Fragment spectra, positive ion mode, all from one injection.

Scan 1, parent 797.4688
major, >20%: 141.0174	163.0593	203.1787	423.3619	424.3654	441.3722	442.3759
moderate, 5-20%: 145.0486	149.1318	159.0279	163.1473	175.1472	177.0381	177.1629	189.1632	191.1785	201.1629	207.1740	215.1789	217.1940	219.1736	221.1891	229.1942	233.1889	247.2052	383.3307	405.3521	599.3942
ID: Tentatively Soyasaponin III, CC1(C)CC(O)C2(C)CCC3(C)C(=CCC4C5(C)CCC(OC6OC(C(=O)O)C(O)C(O)C6OC6OC(CO)C(O)C(O)C6O)C(C)(CO)C5CCC43C)C2C1 or a related isomer (C42H68O14, [M+H]+). Likely class: Prenol lipids. Estimated probability 0.69. Retention time: 324 s.
Possible structures for C42H68O14 [M+H]+ (probability): 0.69 Soyasaponin III, CC1(C)CC(O)C2(C)CCC3(C)C(=CCC4C5(C)CCC(OC6OC(C(=O)O)C(O)C(O)C6OC6OC(CO)C(O)C(O)C6O)C(C)(CO)C5CCC43C)C2C1; 0.07 CC1(C)CC2C3=CCC4C5(C)CCC(OC6OC(C(=O)O)C(O)C(O)C6OC6OC(CO)C(O)C(O)C6O)C(C)(CO)C5CCC4(C)C3(C)CCC2(C)CC1O; 0.24 none of these

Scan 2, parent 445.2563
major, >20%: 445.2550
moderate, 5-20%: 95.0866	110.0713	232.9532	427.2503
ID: Tentative composition C24H38NaO6+. This scan alone may not settle the call. Retention time: 306 s.

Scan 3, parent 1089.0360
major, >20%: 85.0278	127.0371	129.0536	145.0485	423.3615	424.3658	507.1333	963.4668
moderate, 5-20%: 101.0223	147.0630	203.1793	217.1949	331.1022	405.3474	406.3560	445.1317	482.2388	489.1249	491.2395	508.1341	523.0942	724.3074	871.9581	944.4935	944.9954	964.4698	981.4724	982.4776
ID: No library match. No confident formula. Fragments with one fitting formula: 101.0223 C4H5O3+, 85.0278 C4H5O2+. Retention time: 336 s.

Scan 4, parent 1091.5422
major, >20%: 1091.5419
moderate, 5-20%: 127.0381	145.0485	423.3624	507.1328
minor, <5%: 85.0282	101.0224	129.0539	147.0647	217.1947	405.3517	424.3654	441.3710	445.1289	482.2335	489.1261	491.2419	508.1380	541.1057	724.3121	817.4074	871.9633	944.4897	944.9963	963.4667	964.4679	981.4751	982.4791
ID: Assigned ions: 423.3624 C30H47O+, 145.0485 C6H9O4+, 127.0381 C6H7O3+. Likely Soyasaponin bg, CC1=C(O)C(=O)CC(OC2CC(C)(C)CC3C4=CCC5C6(C)CCC(OC7OC(C(=O)O)C(O)C(O)C7OC7OC(CO)C(O)C(O)C7OC7OC(C)C(O)C(O)C7O)C(C)(CO)C6CCC5(C)C4(C)CCC23C)O1 or a close isomer (C54H84O21, [M+Na]+). Estimated probability 0.74. Retention time: 335 s.
Possible structures for C54H84O21 [M+Na]+ (probability): 0.48 Soyasaponin bg, CC1=C(O)C(=O)CC(OC2CC(C)(C)CC3C4=CCC5C6(C)CCC(OC7OC(C(=O)O)C(O)C(O)C7OC7OC(CO)C(O)C(O)C7OC7OC(C)C(O)C(O)C7O)C(C)(CO)C6CCC5(C)C4(C)CCC23C)O1; 0.52 none of these

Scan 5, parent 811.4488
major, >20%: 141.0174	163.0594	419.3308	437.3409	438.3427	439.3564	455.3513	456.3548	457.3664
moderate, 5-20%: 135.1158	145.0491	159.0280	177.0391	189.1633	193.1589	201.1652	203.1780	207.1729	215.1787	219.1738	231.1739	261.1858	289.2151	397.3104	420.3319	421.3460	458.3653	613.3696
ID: Tentatively CC1(C)CCC2(C(=O)O)CCC3(C)C(=CCC4C5(C)CCC(OC6OC(C(=O)O)C(O)C(O)C6OC6OC(CO)C(O)C(O)C6O)C(C)(CO)C5CCC43C)C2C1 or a related isomer (C42H66O15, [M+H]+). Estimated probability 0.52. Retention time: 291 s.
Possible structures for C42H66O15 [M+H]+ (probability): 0.08 Azukisaponin III, CC1(C(=O)O)CCC2(C)CCC3(C)C(=CCC4C5(C)CCC(OC6OC(C(=O)O)C(O)C(O)C6OC6OC(CO)C(O)C(O)C6O)C(C)(CO)C5CCC43C)C2C1; 0.05 Spinasaponin B, CC1(C)CCC2(C(=O)O)CCC3(C)C(=CCC4C5(C)CCC(OC6OC(C(=O)O)C(O)C(OC7OC(CO)C(O)C(O)C7O)C6O)C(C)(CO)C5CCC43C)C2C1; 0.03 CC1(C)CCC2(C(=O)O)CCC3(C)C(=CCC4C5(C)CCC(OC6OC(C(=O)O)C(O)C(O)C6OC6OC(CO)C(O)C(O)C6O)C(C)(CO)C5CCC43C)C2C1; 0.84 none of these

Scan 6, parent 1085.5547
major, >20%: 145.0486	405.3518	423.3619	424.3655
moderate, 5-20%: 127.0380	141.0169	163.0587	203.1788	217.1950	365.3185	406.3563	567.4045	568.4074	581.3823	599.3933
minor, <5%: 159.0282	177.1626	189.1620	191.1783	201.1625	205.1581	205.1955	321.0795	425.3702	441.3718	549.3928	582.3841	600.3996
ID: Fragment formulas: 423.3619 C30H47O+, 217.1950 C16H25+, 163.0587 C6H11O5+, 145.0486 C6H9O4+. Likely CC1=C(O)C(=O)CC(OC2CC(C)(C)CC3C4=CCC5C6(C)CCC(OC7OC(C(=O)O)C(O)C(O)C7OC7OC(CO)C(O)C(O)C7OC7OC(CO)C(O)C(O)C7O)C(C)(CO)C6CCC5(C)C4(C)CCC23C)O1 or a close isomer (C54H84O22, [M+H]+). Likely class: Prenol lipids. Estimated probability 0.70. Retention time: 330 s.
Possible structures for C54H84O22 [M+H]+ (probability): 0.70 CC1=C(O)C(=O)CC(OC2CC(C)(C)CC3C4=CCC5C6(C)CCC(OC7OC(C(=O)O)C(O)C(O)C7OC7OC(CO)C(O)C(O)C7OC7OC(CO)C(O)C(O)C7O)C(C)(CO)C6CCC5(C)C4(C)CCC23C)O1; 0.07 CC1=C(O)C(=O)CC(OC23CCC(C)(C)CC2C2=CCC4C5(C)CCC(OC6OC(C(=O)O)C(O)C(O)C6OC6OC(CO)C(O)C(O)C6OC6OC(CO)C(O)C(O)C6O)C(C)(CO)C5CCC4(C)C2(C)CC3C)O1; 0.23 none of these

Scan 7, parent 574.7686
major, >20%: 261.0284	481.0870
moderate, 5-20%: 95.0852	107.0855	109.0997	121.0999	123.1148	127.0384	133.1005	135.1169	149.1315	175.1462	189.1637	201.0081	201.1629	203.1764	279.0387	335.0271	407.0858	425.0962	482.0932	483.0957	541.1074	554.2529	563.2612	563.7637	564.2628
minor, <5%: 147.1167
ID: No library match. No confident formula. Fragments with one fitting formula: 149.1315 C11H17+, 135.1169 C10H15+, 133.1005 C10H13+, 107.0855 C8H11+, 95.0852 C7H11+. Retention time: 337 s.

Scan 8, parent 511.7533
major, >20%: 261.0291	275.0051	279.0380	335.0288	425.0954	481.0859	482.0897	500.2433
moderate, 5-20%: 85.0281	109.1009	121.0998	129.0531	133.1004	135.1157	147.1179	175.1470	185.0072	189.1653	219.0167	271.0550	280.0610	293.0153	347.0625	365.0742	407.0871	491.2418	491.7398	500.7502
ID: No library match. No confident formula. Fragments with one fitting formula: 135.1157 C10H15+, 133.1004 C10H13+, 109.1009 C8H13+, 85.0281 C4H5O2+. Retention time: 319 s.

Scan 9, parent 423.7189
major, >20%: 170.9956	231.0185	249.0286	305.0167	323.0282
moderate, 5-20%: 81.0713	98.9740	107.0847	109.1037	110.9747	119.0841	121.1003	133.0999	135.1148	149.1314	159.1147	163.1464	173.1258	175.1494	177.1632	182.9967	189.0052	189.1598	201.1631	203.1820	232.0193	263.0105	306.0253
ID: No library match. No confident formula. Fragments with one fitting formula: 149.1314 C11H17+, 133.0999 C10H13+, 121.1003 C9H13+, 107.0847 C8H11+. Retention time: 328 s.

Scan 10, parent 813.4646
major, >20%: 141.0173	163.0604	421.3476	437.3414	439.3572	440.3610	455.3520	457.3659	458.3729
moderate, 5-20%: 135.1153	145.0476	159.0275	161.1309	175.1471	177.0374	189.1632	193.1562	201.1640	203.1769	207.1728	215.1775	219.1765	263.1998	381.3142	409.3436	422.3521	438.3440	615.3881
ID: Main product ions: 457.3659 C30H49O3+, 439.3572 C30H47O2+, 421.3476 C23H49O6+, 141.0173 C6H5O4+. Tentatively Kudzusaponin SA1, CC1(C)CC2C3=CCC4C5(C)CCC(OC6OC(C(=O)O)C(O)C(O)C6OC6OC(CO)C(O)C(O)C6O)C(C)(CO)C5CCC4(C)C3(C)CCC2(C)C(O)C1O or a related isomer (C42H68O15, [M+H]+). Estimated probability 0.52. Retention time: 293 s.
Possible structures for C42H68O15 [M+H]+ (probability): 0.35 Kudzusaponin SA1, CC1(C)CC2C3=CCC4C5(C)CCC(OC6OC(C(=O)O)C(O)C(O)C6OC6OC(CO)C(O)C(O)C6O)C(C)(CO)C5CCC4(C)C3(C)CCC2(C)C(O)C1O; 0.04 CC1(CO)CCC2(CO)C(O)CC3(C)C(=CCC4C5(C)CCC(OC6OC(C(=O)O)C(O)C(OC7OC(CO)C(O)C(O)C7O)C6O)C(C)(C)C5CCC43C)C2C1; 0.04 CC1(CO)CC(O)C2(C)CCC3(C)C(=CCC4C5(C)CCC(OC6OC(C(=O)O)C(O)C(O)C6OC6OC(CO)C(O)C(O)C6O)C(C)(CO)C5CCC43C)C2C1; 0.57 none of these

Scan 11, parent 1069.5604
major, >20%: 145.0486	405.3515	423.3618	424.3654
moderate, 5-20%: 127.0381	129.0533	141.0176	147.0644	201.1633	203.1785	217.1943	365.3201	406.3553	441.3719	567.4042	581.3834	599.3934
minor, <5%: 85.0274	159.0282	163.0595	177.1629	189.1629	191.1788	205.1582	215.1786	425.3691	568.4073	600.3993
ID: Likely Soyasaponin bg, CC1=C(O)C(=O)CC(OC2CC(C)(C)CC3C4=CCC5C6(C)CCC(OC7OC(C(=O)O)C(O)C(O)C7OC7OC(CO)C(O)C(O)C7OC7OC(C)C(O)C(O)C7O)C(C)(CO)C6CCC5(C)C4(C)CCC23C)O1 or a close isomer (C54H84O21, [M+H]+). Estimated probability 0.72. Retention time: 336 s.
Possible structures for C54H84O21 [M+H]+ (probability): 0.72 Soyasaponin bg, CC1=C(O)C(=O)CC(OC2CC(C)(C)CC3C4=CCC5C6(C)CCC(OC7OC(C(=O)O)C(O)C(O)C7OC7OC(CO)C(O)C(O)C7OC7OC(C)C(O)C(O)C7O)C(C)(CO)C6CCC5(C)C4(C)CCC23C)O1; 0.28 none of these

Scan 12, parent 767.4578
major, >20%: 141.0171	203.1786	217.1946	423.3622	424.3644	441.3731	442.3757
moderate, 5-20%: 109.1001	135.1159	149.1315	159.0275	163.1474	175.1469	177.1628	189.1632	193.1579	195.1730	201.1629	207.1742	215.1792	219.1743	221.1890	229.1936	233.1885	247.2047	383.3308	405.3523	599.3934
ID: Main product ions: 441.3731 C30H49O2+, 423.3622 C30H47O+, 221.1890 C15H25O+, 217.1946 C16H25+, 203.1786 C15H23+, 141.0171 C6H5O4+. Likely Soyasaponin IV, CC1(C)CC(O)C2(C)CCC3(C)C(=CCC4C5(C)CCC(OC6OC(C(=O)O)C(O)C(O)C6OC6OCC(O)C(O)C6O)C(C)(CO)C5CCC43C)C2C1 or a close isomer (C41H66O13, [M+H]+). Estimated probability 0.85. Retention time: 328 s.
Possible structures for C41H66O13 [M+H]+ (probability): 0.31 Soyasaponin IV, CC1(C)CC(O)C2(C)CCC3(C)C(=CCC4C5(C)CCC(OC6OC(C(=O)O)C(O)C(O)C6OC6OCC(O)C(O)C6O)C(C)(CO)C5CCC43C)C2C1; 0.05 CC1(C)CC(O)C2(C)CCC3(C)C(=CCC4C5(C)CCC(OC6OC(C(=O)O)C(O)C(O)C6OC6OC(CO)C(O)C6O)C(C)(CO)C5CCC43C)C2C1; 0.64 none of these

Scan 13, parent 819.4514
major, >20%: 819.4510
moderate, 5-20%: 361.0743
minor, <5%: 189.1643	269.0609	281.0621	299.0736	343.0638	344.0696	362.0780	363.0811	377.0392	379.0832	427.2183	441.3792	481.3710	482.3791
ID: Fragment formulas: 481.3710 C25H53O8+, 269.0609 C10H14NaO7+. Tentatively Soyasaponin III, CC1(C)CC(O)C2(C)CCC3(C)C(=CCC4C5(C)CCC(OC6OC(C(=O)O)C(O)C(O)C6OC6OC(CO)C(O)C(O)C6O)C(C)(CO)C5CCC43C)C2C1 or a related isomer (C42H68O14, [M+Na]+). Likely class: Prenol lipids. Estimated probability 0.57. Retention time: 326 s.
Possible structures for C42H68O14 [M+Na]+ (probability): 0.57 Soyasaponin III, CC1(C)CC(O)C2(C)CCC3(C)C(=CCC4C5(C)CCC(OC6OC(C(=O)O)C(O)C(O)C6OC6OC(CO)C(O)C(O)C6O)C(C)(CO)C5CCC43C)C2C1; 0.06 CC1(C)CC2C3=CCC4C5(C)CCC(OC6OC(C(=O)O)C(O)C(O)C6OC6OC(CO)C(O)C(O)C6O)C(C)(CO)C5CCC4(C)C3(C)CCC2(C)CC1O; 0.06 CC1(C)CCC2(CO)C(O)CC3(C)C(=CCC4C5(C)CCC(OC6OC(C(=O)O)C(O)C(O)C6OC6OC(CO)C(O)C(O)C6O)C(C)(C)C5CCC43C)C2C1; 0.31 none of these

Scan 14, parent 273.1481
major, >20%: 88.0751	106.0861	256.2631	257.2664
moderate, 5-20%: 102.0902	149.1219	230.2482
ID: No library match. No confident formula. Fragments with one fitting formula: 106.0861 C4H12NO2+, 88.0751 C4H10NO+. Retention time: 309 s.

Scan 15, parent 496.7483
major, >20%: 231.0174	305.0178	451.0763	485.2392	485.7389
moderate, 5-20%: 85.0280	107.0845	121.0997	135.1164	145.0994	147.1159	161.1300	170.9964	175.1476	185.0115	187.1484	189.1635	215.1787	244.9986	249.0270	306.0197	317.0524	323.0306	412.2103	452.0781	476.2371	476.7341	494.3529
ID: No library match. No confident formula. Fragments with one fitting formula: 147.1159 C11H15+, 135.1164 C10H15+, 107.0845 C8H11+, 85.0280 C4H5O2+. Retention time: 324 s.

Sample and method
Sample origin: Mus musculus
Mass spectrometer: maXis
Time: day 15
Material: feces
Extract: 50% methanol
Health: healthy
Sex: male
Treatment: Salmonella infection
Method: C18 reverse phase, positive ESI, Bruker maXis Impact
Dataset: SEED - Mouse Fecal Samples
MassIVE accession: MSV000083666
